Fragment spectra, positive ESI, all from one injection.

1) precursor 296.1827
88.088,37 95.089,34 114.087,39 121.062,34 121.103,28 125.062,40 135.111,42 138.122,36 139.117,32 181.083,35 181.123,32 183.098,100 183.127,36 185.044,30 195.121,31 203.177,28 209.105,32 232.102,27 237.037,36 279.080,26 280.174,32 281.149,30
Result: Fragments with one fitting formula: 88.088 C3H10N3+. Elutes at 1.6 min.

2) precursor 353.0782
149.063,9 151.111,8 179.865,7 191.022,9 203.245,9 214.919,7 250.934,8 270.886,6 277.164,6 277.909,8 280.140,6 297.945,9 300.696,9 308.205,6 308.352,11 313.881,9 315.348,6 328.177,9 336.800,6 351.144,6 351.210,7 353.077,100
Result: Ion formula probably C18H18KO5+. This ion alone may not settle the call. Elutes at 0.8 min.

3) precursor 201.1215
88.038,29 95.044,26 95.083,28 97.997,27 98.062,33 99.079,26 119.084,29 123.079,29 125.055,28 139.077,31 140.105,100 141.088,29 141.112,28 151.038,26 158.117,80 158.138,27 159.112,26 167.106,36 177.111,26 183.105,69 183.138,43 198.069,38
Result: Fragments with one fitting formula: 158.117 C8H16NO2+, 141.112 C6H13N4+. Elutes at 2.2 min.

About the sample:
Species: Homo sapiens
Instrument: maXis
Preparation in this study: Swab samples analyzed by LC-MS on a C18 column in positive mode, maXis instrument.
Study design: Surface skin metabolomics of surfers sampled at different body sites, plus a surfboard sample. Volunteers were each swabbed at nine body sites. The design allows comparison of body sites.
Method: C18 column, positive mode, maXis
Material: skin swab, eye
Project: Surferbiome London
MassIVE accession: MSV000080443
